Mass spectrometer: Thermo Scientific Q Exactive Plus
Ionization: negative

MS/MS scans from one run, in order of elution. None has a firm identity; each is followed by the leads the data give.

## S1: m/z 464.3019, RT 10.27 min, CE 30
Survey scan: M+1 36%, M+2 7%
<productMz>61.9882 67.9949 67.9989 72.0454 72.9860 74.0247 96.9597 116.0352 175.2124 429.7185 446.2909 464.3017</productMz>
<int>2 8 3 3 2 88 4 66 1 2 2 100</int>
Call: Ion C26H42NO6-, likely [M-H]- of C26H43NO6; structure open. Likely class: Steroids and steroid derivatives.
Structure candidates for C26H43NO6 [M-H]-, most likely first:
  CC(C(O)CC(=O)NCC(=O)O)C1CCC2C3C(O)CC4CC(O)CCC4(C)C3CCC12C (in silico) 11%
  other 89%
Peak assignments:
  464.3017 precursor
  116.0352 C4H6NO3-
  74.0247 C2H4NO2-

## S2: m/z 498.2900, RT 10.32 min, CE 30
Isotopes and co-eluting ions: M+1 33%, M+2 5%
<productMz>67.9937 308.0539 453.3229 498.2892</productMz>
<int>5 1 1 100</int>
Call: Best ion formula, uncertain: C26H44NO6S-.

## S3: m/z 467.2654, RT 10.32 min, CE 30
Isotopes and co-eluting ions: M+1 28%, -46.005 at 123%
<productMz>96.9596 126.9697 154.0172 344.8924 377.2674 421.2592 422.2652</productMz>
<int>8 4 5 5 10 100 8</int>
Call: Best ion formula, uncertain: C25H39O8-.
Peak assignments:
  421.2592 C24H37O6- loss of CH2O2

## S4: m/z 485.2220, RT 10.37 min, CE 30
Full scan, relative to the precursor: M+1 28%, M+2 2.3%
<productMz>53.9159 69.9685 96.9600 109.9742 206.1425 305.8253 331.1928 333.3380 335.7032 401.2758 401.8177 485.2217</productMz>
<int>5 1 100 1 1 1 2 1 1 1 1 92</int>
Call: Ion C24H37O8S-, likely [M-H]- of C24H38O8S; structure open. Likely class: Steroids and steroid derivatives.
Structure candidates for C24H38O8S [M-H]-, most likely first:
  CC(CCC(=O)O)C1CCC2C3C(OS(=O)(=O)O)CC4CC(=O)CCC4(C)C3CC(O)C12C 23%
  CC(CCC(=O)O)C1CCC2C3C(O)CC4CC(OS(=O)(=O)O)CCC4(C)C3CC(=O)C12C (in silico) 5%
  other 72%
Peak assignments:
  485.2217 precursor
  96.9600 HO4S-

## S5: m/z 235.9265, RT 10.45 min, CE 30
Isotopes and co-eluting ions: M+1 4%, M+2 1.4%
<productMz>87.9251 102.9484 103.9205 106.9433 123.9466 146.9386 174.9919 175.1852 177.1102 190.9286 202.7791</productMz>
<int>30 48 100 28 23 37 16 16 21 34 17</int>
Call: Reads as inorganic or metal-containing ion.

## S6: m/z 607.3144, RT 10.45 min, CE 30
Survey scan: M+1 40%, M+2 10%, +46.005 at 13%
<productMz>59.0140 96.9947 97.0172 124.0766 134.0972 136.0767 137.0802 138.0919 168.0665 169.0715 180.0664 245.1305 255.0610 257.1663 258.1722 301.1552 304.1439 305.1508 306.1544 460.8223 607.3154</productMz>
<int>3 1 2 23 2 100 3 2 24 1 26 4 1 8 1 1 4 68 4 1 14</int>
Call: Ion C33H43N4O7-, likely [M-H]- of C33H44N4O7; structure open. Likely class: Tetrapyrroles and derivatives.
Peak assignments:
  607.3154 precursor
  305.1508 C16H21N2O4-
  257.1663 C16H21N2O-
  180.0664 C9H10NO3-
  168.0665 C8H10NO3-
  136.0767 C8H10NO-
  124.0766 C7H10NO-

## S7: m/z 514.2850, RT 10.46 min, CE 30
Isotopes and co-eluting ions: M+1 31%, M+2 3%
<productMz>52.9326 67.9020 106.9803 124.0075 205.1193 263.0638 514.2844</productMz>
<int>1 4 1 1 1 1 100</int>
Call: Best ion formula, uncertain: C26H44NO7S-.

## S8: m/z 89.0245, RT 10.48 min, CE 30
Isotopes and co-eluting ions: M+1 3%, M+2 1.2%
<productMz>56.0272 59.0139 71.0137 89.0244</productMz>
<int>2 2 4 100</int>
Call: Ion C3H5O3-, likely [M-H]- of C3H6O3; structure open.
Structure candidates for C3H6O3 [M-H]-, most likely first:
  3-(hydroxymethyl)oxiran-2-ol, OCC1OC1O 28%
  2-(hydroxymethyl)oxiran-2-ol, OCC1(O)CO1 16%
  Glyceraldehyde, O=CC(O)CO 10%
  other 46%
Peak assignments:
  89.0244 precursor
  71.0137 C3H3O2- loss of H2O
  59.0139 C2H3O2- loss of CH2O

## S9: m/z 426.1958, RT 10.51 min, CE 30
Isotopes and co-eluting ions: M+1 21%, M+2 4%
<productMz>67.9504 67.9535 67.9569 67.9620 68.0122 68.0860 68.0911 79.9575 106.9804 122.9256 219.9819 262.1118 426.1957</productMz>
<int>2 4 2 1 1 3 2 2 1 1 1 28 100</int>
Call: Candidate ion formulas, none certain: C21H32NO6S- (40% of fragment height). If right, neutral C21H33NO6S, [M-H]-. Under C21H32NO6S-: peaks explained: 262.1118 C11H20NO4S-, 106.9804 C2H3O3S-.

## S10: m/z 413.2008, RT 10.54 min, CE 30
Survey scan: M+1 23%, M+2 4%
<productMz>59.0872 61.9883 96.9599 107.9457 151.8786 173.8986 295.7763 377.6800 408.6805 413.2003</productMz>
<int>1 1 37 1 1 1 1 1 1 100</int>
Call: Best ion formula, uncertain: C21H33O6S-. This scan alone may not settle the call.
Structure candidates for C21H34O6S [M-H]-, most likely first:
  CC(=O)C1CCC2C3CCC4CC(O)(OS(=O)(=O)O)CCC4(C)C3CCC12C 17%
  CC(O)C1(O)CCC2C3CC=C4CC(OS(=O)(=O)O)CCC4(C)C3CCC21C 4%
  N-Palmitoyl Arginine, CC12CCC3C(CCC4CCCCC43C)C1CCC2=CC(O)(O)OS(=O)(=O)O 3%
  5.alpha.-Pregnan-3.alpha.,17-diol-20-one 3-sulfate, CC(=O)C1(O)CCC2C3CCC4CC(OS(=O)(=O)O)CCC4(C)C3CCC21C 3%
  other 73%
Peak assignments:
  413.2003 precursor
  96.9599 HO4S-

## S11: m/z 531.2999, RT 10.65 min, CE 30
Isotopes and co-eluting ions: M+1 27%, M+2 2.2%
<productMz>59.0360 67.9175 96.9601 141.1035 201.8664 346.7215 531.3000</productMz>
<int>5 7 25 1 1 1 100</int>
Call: Ion C27H47O8S-, likely [M-H]- of C27H48O8S; structure open. Likely class: Steroids and steroid derivatives. This scan alone may not settle the call.
Structure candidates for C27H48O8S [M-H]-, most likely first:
  CC(C)C(O)CCC(C)C1CC(OS(=O)(=O)O)C2C3CC(O)C4(O)CC(O)CCC4(C)C3CCC12C 12%
  5b-Cyprinol sulfate, CC(CCCC(CO)COS(=O)(=O)O)C1CCC2C3C(O)CC4CC(O)CCC4(C)C3CC(O)C12C 7%
  CC(C)CCCC(C)C1C(OS(=O)(=O)O)C(O)C2C3CC(O)C4(O)CC(O)CCC4(C)C3CCC21C 6%
  CC(CCCC(C)C1CC(O)C2C3CC(O)C4(O)CC(O)CCC4(C)C3CCC12C)COS(=O)(=O)O 3%
  CC(CO)CCCC(C)C1CC(OS(=O)(=O)O)C2C3CC(O)C4(O)CC(O)CCC4(C)C3CCC12C 3%
  other 69%
Peak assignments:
  531.3000 precursor
  96.9601 HO4S-

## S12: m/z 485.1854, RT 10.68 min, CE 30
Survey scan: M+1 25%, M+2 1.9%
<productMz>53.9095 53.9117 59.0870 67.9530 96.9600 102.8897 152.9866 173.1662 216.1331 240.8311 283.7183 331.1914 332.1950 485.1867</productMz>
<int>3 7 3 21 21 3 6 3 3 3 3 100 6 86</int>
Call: Best ion formula, uncertain: C23H33O9S-.
Peak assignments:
  485.1867 precursor
  331.1914 C20H27O4-
  152.9866 C3H5O5S-
  96.9600 HO4S-

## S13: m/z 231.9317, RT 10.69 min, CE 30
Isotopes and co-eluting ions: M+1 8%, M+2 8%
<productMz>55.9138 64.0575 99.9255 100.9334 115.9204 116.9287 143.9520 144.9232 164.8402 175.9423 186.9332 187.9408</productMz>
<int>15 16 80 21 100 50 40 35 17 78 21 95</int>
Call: Reads as inorganic or metal-containing ion.

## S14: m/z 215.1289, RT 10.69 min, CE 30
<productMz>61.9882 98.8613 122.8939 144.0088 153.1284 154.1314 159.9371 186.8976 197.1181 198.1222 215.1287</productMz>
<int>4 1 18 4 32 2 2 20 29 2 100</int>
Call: Best ion formula, uncertain: C11H19O4-. Likely class: Fatty Acyls. This scan alone may not settle the call. The spectrum may be mixed.
Peak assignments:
  215.1287 precursor
  197.1181 C11H17O3- loss of H2O
  153.1284 C10H17O- loss of CH2O3

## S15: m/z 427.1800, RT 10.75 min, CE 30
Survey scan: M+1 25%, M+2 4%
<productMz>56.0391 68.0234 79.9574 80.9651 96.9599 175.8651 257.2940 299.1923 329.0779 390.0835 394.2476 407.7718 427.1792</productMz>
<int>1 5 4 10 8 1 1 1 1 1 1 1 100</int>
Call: Tentatively dehydroepiandrosterone sulfate, CC12CCC3C(CC=C4CC(OS(=O)(=O)O)CCC43C)C1CCC2=O (C19H28O5S, [M+CH3COO]-). Another ion of the same compound would help confirm this.
Peak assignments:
  427.1792 precursor
  96.9599 HO4S-
  80.9651 HO3S-

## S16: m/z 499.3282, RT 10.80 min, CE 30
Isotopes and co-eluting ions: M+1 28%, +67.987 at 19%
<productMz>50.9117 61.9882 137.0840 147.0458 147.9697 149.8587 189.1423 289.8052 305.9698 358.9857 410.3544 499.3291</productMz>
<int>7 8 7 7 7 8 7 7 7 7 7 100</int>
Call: Best ion formula, uncertain: C27H47O8-. This scan alone may not settle the call.
